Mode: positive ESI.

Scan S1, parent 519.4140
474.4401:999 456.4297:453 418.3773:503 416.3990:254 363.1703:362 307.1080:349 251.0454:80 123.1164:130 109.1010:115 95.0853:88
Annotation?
Fragments with one fitting formula: 123.1164 C9H15+, 109.1010 C8H13+, 95.0853 C7H11+. No formula scored well. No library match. Retention 2824 s.

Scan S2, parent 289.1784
289.1777:999[precursor] 271.2059:197 271.1675:300[C18H23O2+ (H2O lost)] 243.1725:183[C17H23O+ (CH2O2 lost)] 135.1165:177[C10H15+ (C8H10O3 lost)] 121.1009:293[C9H13+ (C9H12O3 lost)] 109.0645:351[C7H9O+ (C11H16O2 lost)] 107.0882:174 106.0860:418 97.0645:303[C6H9O+ (C12H16O2 lost)]
What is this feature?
Composition C18H25O3+; not identified further. Retention 2790 s.
Possible structures for C18H24O3 [M+H]+ (probability): CC1C2CCC3=CC(=O)C=CC3(C)C2CCC1(C)C(=O)O 13% | CC1(C)CCC2C(CCC3=CC(=O)C=CC32C)C1C(=O)O 6% | Hynapene C, CC1CC(C)C2C(=O)C(C)(C=CC=CC(=O)O)C=CC2C1 5% | not listed 76%

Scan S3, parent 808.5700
666.4801:47 650.5164:44 283.1996:175 255.2021:464 227.1599:132 185.9936:79[C6H5NO4P+] 185.0111:254 184.0383:999[C11H6NO2+]
Identity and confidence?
Best ion formula, uncertain: C42H83NO11P+. This scan alone may not settle the call. Retention 3052 s.

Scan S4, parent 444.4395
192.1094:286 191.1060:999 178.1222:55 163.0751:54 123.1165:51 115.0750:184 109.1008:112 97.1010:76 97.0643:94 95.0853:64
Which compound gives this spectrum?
Best ion formula, uncertain: C27H58NO3+. This scan alone may not settle the call. Retention 2901 s.

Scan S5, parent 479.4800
165.1633:207[C12H21+] 151.1478:655[C11H19+] 137.1321:487[C10H17+] 127.1114:170[C8H15O+] 125.1322:391[C9H17+] 123.1165:736[C9H15+] 111.1166:850[C8H15+] 109.1010:999[C8H13+] 97.1010:789[C7H13+] 95.0854:452[C7H11+]
Identity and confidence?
Tentatively the lipid FA 32:1 (C32H62O2, [M+H]+). This scan alone may not settle the call. Retention 2829 s.

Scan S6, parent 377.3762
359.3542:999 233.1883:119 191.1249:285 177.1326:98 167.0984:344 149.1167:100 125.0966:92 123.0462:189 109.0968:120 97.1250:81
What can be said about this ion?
Best ion formula, uncertain: C26H49O+. This scan alone may not settle the call. Some main peaks are unassigned, so the spectrum may be mixed. Retention 2819 s.

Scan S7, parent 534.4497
516.4794:407 348.9513:156 328.3560:999[C21H46NO+] 262.2523:422[C18H32N+] 207.1363:331[C13H19O2+] 123.1160:412[C9H15+] 123.0804:167[C8H11O+] 109.1004:221[C8H13+] 97.1009:203[C7H13+] 95.0855:252[C7H11+]
Annotation?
Best ion formula, uncertain: C33H60NO4+. Retention 2822 s.

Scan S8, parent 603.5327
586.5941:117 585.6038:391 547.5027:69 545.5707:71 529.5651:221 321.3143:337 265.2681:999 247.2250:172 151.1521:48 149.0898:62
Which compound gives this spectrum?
Best ion formula, uncertain: C39H71O4+. Retention 2959 s.

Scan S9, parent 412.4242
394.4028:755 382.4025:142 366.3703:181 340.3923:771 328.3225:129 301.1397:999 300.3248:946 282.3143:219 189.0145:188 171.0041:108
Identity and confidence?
No formula scored well. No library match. Retention 3075 s.

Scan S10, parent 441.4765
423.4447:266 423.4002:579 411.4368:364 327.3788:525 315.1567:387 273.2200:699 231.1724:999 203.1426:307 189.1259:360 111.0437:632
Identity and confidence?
No formula scored well. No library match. Retention 2955 s.

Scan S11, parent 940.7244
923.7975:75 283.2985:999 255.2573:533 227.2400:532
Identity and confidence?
Composition C50H102NO14+; not identified further. This scan alone may not settle the call. Retention 2900 s.

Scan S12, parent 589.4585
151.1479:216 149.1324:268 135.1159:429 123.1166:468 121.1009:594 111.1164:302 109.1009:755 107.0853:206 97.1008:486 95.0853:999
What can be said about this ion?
Fragments with one fitting formula: 151.1479 C11H19+, 149.1324 C11H17+, 135.1159 C10H15+, 123.1166 C9H15+, 121.1009 C9H13+, 111.1164 C8H15+, 109.1009 C8H13+, 107.0853 C8H11+, 97.1008 C7H13+, 95.0853 C7H11+. Tentative formulas, best first: C40H61O3+ 0.37. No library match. Retention 2919 s.

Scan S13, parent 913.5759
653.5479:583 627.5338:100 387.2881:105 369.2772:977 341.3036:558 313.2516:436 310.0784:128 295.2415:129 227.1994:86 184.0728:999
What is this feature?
No formula scored well. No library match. Retention 3048 s.

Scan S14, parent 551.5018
551.5024:999[precursor] 239.2361:251[C16H31O+] 221.2258:38[C16H29+] 151.1474:39[C11H19+] 137.1320:101[C10H17+] 123.1164:197[C9H15+] 111.1165:53[C8H15+] 109.1008:297[C8H13+] 97.1009:138[C7H13+] 95.0853:381[C7H11+]
Best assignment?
Composition C35H67O4+; not identified further. Likely class: Glycerolipids. Retention 2884 s.

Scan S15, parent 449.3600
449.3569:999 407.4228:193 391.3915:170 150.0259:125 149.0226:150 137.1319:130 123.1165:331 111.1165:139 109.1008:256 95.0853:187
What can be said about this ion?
Fragments with one fitting formula: 137.1319 C10H17+, 123.1165 C9H15+, 111.1165 C8H15+, 109.1008 C8H13+, 95.0853 C7H11+. No formula scored well. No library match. Retention 2839 s.

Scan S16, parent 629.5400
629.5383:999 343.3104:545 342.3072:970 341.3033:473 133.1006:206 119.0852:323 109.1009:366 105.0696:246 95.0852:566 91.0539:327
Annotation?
Best ion formula, uncertain: C41H71O4+. What was isolated is the M+2 isotope of that ion. Retention 3004 s.

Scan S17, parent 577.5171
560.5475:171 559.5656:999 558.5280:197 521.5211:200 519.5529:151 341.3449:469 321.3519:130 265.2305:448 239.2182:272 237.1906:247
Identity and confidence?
Composition C37H69O4+; not identified further. This scan alone may not settle the call. Some main peaks are unassigned, so the spectrum may be mixed. Retention 3055 s.

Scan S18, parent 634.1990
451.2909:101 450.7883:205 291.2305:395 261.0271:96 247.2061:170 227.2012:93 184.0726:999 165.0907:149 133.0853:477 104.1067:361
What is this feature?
Fragments with one fitting formula: 104.1067 C5H14NO+. No formula scored well. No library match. Retention 2857 s.

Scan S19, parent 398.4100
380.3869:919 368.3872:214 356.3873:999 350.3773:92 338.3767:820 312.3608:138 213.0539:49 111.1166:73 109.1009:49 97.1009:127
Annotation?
Fragments with one fitting formula: 111.1166 C8H15+, 97.1009 C7H13+. No formula scored well. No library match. Retention 2789 s.

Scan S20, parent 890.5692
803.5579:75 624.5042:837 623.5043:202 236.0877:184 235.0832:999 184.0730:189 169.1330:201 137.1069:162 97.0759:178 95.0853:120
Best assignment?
Fragments with one fitting formula: 137.1069 C8H13N2+, 97.0759 C5H9N2+, 95.0853 C7H11+. No formula scored well. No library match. Retention 2872 s.

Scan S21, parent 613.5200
613.5168:848[precursor] 358.0665:177 357.0659:155 356.0685:135 340.0039:117 327.2882:999[C20H39O3+] 203.1783:171[C15H23+] 133.1007:134[C10H13+] 109.1008:172[C8H13+] 95.0853:271[C7H11+]
Annotation?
Best ion formula, uncertain: C40H69O4+. Retention 2895 s.

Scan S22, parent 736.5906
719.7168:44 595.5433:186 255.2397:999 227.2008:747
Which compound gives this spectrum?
Composition C40H82NO10+; not identified further. This scan alone may not settle the call. Some main peaks are unassigned, so the spectrum may be mixed. Retention 2839 s.

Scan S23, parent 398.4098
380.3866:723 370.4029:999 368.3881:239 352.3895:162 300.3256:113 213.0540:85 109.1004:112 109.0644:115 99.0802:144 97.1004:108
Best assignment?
Fragments with one fitting formula: 109.1004 C8H13+, 97.1004 C7H13+. No formula scored well. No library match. Retention 2871 s.

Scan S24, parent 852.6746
369.3544:48 368.3511:57[C23H46NO2+] 283.2623:999[C18H35O2+] 255.2310:356[C16H31O2+] 227.1999:964[C14H27O2+]
What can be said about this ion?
Best ion formula, uncertain: C46H94NO12+. Retention 3016 s.
Possible structures for C46H90O12 [M+NH4]+ (probability): CCCCCCCCCCCCCCCC(=O)OCCOCCOCCOCCOCCOCCOCCOCCOCCOC(=O)CCCCCCCCCCC 45% | not listed 55%

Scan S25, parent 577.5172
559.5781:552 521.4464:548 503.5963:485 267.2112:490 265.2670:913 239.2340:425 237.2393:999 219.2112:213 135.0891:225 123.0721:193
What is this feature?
Composition C37H69O4+; not identified further. This scan alone may not settle the call. Retention 2965 s.

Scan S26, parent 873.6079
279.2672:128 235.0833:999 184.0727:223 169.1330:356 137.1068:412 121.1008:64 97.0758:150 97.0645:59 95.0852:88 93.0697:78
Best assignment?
Fragments with one fitting formula: 137.1068 C8H13N2+, 121.1008 C9H13+, 97.0758 C5H9N2+, 95.0852 C7H11+, 93.0697 C7H9+. No formula scored well. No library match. Retention 3017 s.

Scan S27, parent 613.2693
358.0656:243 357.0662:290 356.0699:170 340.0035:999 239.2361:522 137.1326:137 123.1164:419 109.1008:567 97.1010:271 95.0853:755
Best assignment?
Fragments with one fitting formula: 137.1326 C10H17+, 123.1164 C9H15+, 109.1008 C8H13+, 97.1010 C7H13+, 95.0853 C7H11+. No formula scored well. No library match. Retention 2834 s.

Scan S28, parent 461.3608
167.0345:103 149.0599:64[C9H9O2+] 149.0228:999[C8H5O3+] 135.0799:73[C9H11O+] 123.1164:100[C9H15+] 120.9949:112 111.1167:57[C8H15+] 109.1009:110[C8H13+] 97.1009:60[C7H13+] 95.0852:97[C7H11+]
What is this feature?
Best ion formula, uncertain: C29H49O4+. Retention 2807 s.
Possible structures for C29H48O4 [M+H]+ (probability): 1-O-decyl 2-O-undecyl benzene-1,2-dicarboxylate, CCCCCCCCCCCOC(=O)c1ccccc1C(=O)OCCCCCCCCCC 15% | 1-O-decyl 2-O-(9-methyldecyl) benzene-1,2-dicarboxylate, CCCCCCCCCCOC(=O)c1ccccc1C(=O)OCCCCCCCCC(C)C 6% | 2-O-heptan-2-yl 1-O-tetradecyl benzene-1,2-dicarboxylate, CCCCCCCCCCCCCCOC(=O)c1ccccc1C(=O)OC(C)CCCCC 4% | not listed 75%

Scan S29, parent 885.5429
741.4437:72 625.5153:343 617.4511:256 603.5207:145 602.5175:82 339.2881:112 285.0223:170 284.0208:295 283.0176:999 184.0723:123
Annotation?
Best ion formula, uncertain: C47H82O13P+. Retention 2795 s.

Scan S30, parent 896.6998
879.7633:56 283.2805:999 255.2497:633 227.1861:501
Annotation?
Best ion formula, uncertain: C48H98NO13+. This scan alone may not settle the call. Some main peaks are unassigned, so the spectrum may be mixed. Retention 2953 s.

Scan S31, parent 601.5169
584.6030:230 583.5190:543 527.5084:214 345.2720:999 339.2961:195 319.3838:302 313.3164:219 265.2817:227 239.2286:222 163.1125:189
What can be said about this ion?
Composition C39H69O4+; not identified further. This scan alone may not settle the call. Some main peaks are unassigned, so the spectrum may be mixed. Retention 2815 s.

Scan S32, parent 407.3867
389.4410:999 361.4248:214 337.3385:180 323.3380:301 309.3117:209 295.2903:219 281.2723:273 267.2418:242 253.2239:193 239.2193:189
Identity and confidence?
Composition C27H51O2+; not identified further. This scan alone may not settle the call. Some main peaks are unassigned, so the spectrum may be mixed. Retention 2821 s.

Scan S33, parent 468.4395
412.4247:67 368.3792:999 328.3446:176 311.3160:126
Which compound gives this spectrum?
Composition C29H58NO3+; not identified further. This scan alone may not settle the call. Some main peaks are unassigned, so the spectrum may be mixed. Retention 3060 s.

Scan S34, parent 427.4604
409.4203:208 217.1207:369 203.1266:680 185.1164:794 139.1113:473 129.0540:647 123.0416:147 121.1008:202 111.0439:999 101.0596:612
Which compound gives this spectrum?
Fragments with one fitting formula: 121.1008 C9H13+. No formula scored well. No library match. Retention 2886 s.

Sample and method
Organism or sample type: Homo sapiens
Acquired on: LTQ Orbitrap Velos
Preparation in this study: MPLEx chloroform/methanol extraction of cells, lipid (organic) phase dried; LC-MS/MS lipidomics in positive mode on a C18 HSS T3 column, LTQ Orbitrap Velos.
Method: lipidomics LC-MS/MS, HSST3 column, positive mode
Treatment: mock infection (control)
Material: primary lung fibroblasts
Time: 0 h
Data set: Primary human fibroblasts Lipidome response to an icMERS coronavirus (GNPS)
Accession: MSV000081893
